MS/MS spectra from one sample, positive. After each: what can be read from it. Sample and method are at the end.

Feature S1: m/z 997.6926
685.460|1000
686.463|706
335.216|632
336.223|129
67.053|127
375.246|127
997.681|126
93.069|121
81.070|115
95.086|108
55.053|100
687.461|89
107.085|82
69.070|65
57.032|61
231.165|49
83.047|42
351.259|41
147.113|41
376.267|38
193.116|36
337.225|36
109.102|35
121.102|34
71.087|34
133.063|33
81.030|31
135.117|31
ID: Tentative composition C57H98NaO12+. Observed at 195 s.
Peak assignments: m/z 55.053 C4H7+; m/z 57.032 C3H5O+; m/z 69.070 C5H9+; m/z 81.070 C6H9+; m/z 83.047 C3H8NaO+; m/z 93.069 C7H9+; m/z 95.086 C7H11+; m/z 107.085 C8H11+; m/z 335.216 C18H32NaO4+; m/z 375.246 C21H36NaO4+; m/z 997.681 C57H98NaO12+ (precursor)

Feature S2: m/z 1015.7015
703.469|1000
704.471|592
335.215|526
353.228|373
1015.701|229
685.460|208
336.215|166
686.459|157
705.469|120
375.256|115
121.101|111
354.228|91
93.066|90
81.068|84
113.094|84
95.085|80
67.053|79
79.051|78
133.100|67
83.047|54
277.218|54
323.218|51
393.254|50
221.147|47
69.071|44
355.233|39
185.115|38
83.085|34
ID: Tentative composition C57H100NaO13+. Observed at 189 s.
Peak assignments: m/z 69.071 C5H9+; m/z 83.047 C3H8NaO+; m/z 95.085 C7H11+; m/z 113.094 C7H13O+; m/z 121.101 C9H13+; m/z 277.218 C18H29O2+; m/z 375.256 C23H35O4+; m/z 1015.701 C57H100NaO13+ (precursor)

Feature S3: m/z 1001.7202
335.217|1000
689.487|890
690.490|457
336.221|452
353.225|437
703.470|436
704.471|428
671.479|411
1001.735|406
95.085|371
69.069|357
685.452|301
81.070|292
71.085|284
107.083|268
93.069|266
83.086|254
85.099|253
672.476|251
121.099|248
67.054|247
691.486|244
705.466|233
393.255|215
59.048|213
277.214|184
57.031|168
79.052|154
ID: Tentative composition C57H102NaO12+. Observed at 197 s.
Peak assignments: m/z 59.048 C3H7O+; m/z 67.054 C5H7+; m/z 69.069 C5H9+; m/z 71.085 C5H11+; m/z 81.070 C6H9+; m/z 83.086 C6H11+; m/z 93.069 C7H9+; m/z 95.085 C7H11+; m/z 689.487 C37H69O11+; m/z 705.466 C35H70NaO12+; m/z 1001.735 C57H102NaO12+ (precursor)

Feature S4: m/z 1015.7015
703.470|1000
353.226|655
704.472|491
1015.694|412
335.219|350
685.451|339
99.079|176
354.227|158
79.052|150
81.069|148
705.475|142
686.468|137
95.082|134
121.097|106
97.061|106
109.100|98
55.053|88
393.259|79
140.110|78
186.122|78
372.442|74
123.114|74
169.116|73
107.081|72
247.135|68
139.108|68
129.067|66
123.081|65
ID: Tentative composition C57H100NaO13+. Observed at 190 s.
Peak assignments: m/z 55.053 C4H7+; m/z 97.061 C4H10NaO+; m/z 99.079 C6H11O+; m/z 109.100 C8H13+; m/z 123.081 C8H11O+; m/z 139.108 C7H16NaO+; m/z 1015.694 C57H100NaO13+ (precursor)

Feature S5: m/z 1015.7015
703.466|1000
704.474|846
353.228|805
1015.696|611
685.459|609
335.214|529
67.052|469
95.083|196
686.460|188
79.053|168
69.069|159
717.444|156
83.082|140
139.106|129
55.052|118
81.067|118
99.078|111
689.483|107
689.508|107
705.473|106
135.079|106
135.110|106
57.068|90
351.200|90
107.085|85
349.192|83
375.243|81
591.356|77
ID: Tentative composition C57H100NaO13+. Observed at 191 s.
Peak assignments: m/z 69.069 C5H9+; m/z 107.085 C8H11+; m/z 351.200 C16H31O8+; m/z 591.356 C33H51O9+; m/z 1015.696 C57H100NaO13+ (precursor)

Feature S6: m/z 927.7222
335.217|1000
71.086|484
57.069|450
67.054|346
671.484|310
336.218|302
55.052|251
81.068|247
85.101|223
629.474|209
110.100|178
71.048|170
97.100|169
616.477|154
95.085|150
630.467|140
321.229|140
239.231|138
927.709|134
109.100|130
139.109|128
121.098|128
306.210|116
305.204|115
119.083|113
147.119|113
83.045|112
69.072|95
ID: Tentative composition C55H100NaO9+. Observed at 198 s.
Peak assignments: m/z 57.069 C4H9+; m/z 67.054 C5H7+; m/z 71.048 C4H7O+; m/z 71.086 C5H11+; m/z 83.045 C3H8NaO+; m/z 85.101 C6H13+; m/z 95.085 C7H11+; m/z 97.100 C7H13+; m/z 139.109 C7H16NaO+; m/z 335.217 C18H32NaO4+; m/z 671.484 C39H68NaO7+

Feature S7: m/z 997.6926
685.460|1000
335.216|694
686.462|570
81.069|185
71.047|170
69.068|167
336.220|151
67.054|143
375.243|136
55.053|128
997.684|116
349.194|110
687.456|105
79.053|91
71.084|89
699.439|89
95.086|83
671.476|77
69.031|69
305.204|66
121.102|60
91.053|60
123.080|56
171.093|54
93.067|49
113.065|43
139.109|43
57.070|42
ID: Tentative composition C57H98NaO12+. Observed at 196 s.
Peak assignments: m/z 55.053 C4H7+; m/z 57.070 C4H9+; m/z 67.054 C5H7+; m/z 69.031 C2H6NaO+; m/z 69.068 C5H9+; m/z 71.047 C4H7O+; m/z 71.084 C5H11+; m/z 81.069 C6H9+; m/z 91.053 C7H7+; m/z 95.086 C7H11+; m/z 121.102 C9H13+; m/z 123.080 C8H11O+; m/z 139.109 C7H16NaO+; m/z 335.216 C18H32NaO4+; m/z 671.476 C37H67O10+; m/z 687.456 C35H68NaO11+; m/z 997.684 C57H98NaO12+ (precursor)

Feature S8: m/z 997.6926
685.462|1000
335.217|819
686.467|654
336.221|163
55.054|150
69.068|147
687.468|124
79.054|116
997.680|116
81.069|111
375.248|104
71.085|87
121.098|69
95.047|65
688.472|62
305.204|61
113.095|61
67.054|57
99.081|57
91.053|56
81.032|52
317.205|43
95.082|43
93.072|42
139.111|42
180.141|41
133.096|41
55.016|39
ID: Tentative composition C57H98NaO12+. Observed at 194 s.
Peak assignments: m/z 55.054 C4H7+; m/z 67.054 C5H7+; m/z 69.068 C5H9+; m/z 71.085 C5H11+; m/z 79.054 C6H7+; m/z 91.053 C7H7+; m/z 95.047 C4H8NaO+; m/z 99.081 C6H11O+; m/z 113.095 C7H13O+; m/z 139.111 C9H15O+; m/z 317.205 C18H30NaO3+; m/z 335.217 C18H32NaO4+; m/z 997.680 C57H98NaO12+ (precursor)

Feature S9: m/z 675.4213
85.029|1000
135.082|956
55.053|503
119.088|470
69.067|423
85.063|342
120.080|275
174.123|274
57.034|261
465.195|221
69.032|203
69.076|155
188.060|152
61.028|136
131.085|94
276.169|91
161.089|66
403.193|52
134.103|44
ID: Small ions: 85.029 C4H5O2+, 61.028 C2H5O2+, 57.034 C3H5O+, 55.053 C4H7+. Observed at 189 s.

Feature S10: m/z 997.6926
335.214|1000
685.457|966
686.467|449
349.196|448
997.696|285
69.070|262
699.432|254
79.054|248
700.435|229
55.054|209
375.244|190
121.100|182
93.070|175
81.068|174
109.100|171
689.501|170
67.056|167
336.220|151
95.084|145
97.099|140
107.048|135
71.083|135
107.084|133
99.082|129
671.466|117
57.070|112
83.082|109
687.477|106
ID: The ion is C57H98NaO12+. Observed at 197 s.
Peak assignments: m/z 55.054 C4H7+; m/z 57.070 C4H9+; m/z 69.070 C5H9+; m/z 79.054 C6H7+; m/z 93.070 C7H9+; m/z 107.048 C7H7O+; m/z 121.100 C9H13+; m/z 689.501 C41H69O8+; m/z 997.696 C57H98NaO12+ (precursor)

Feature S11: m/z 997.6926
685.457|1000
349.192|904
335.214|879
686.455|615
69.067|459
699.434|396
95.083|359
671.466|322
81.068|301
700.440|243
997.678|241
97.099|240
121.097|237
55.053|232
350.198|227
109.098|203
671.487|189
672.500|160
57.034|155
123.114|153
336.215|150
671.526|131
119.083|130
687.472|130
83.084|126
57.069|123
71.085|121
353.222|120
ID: Likely formula C57H98O12 ([M+Na]+, ion C57H98NaO12+). Observed at 199 s.
Peak assignments: m/z 55.053 C4H7+; m/z 57.034 C3H5O+; m/z 57.069 C4H9+; m/z 71.085 C5H11+; m/z 83.084 C6H11+; m/z 97.099 C7H13+; m/z 699.434 C37H63O12+

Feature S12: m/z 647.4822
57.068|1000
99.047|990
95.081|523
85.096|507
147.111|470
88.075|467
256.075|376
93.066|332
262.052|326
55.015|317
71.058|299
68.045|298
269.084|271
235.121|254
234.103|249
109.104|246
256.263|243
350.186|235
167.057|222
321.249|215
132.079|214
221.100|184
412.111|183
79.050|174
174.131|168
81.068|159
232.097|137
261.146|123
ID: Small ions: 88.075 C4H10NO+, 57.068 C4H9+. Observed at 193 s.

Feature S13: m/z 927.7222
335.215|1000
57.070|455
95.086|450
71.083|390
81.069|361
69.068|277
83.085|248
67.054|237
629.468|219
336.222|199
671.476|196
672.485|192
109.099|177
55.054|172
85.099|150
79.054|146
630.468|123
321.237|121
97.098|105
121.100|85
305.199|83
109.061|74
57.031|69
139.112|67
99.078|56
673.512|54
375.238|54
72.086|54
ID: Tentative composition C55H100NaO9+. Observed at 198 s.
Peak assignments: m/z 55.054 C4H7+; m/z 57.070 C4H9+; m/z 67.054 C5H7+; m/z 69.068 C5H9+; m/z 79.054 C6H7+; m/z 81.069 C6H9+; m/z 83.085 C6H11+; m/z 95.086 C7H11+; m/z 109.061 C5H10NaO+; m/z 121.100 C9H13+; m/z 139.112 C9H15O+; m/z 321.237 C18H34NaO3+; m/z 335.215 C18H32NaO4+; m/z 629.468 C37H66NaO6+

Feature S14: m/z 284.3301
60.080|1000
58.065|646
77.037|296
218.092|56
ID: Tentatively cetrimonium, CCCCCCCCCCCCCCCC[N+](C)(C)C or a related isomer (C19H42N, [M]+). Likely class: Organonitrogen compounds. Observed at 189 s.
Peak assignments: m/z 58.065 C3H8N+; m/z 60.080 C3H10N+
Ranked candidates for C19H42N [M]+: cetrimonium, CCCCCCCCCCCCCCCC[N+](C)(C)C 69%; other 31%

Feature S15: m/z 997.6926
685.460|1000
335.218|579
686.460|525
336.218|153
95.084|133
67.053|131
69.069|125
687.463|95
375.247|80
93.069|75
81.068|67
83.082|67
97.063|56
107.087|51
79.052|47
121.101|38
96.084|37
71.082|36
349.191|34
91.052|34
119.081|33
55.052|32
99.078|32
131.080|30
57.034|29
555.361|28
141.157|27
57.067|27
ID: Tentative composition C57H98NaO12+. Observed at 196 s.
Peak assignments: m/z 67.053 C5H7+; m/z 69.069 C5H9+; m/z 107.087 C8H11+; m/z 375.247 C21H36NaO4+

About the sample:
Species: Antarctic bacteria
Instrument: Agilent QTOF
Study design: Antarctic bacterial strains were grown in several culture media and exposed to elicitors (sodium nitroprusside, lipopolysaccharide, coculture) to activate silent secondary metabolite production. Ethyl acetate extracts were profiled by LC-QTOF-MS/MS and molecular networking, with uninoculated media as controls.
Medium: CGA
Study: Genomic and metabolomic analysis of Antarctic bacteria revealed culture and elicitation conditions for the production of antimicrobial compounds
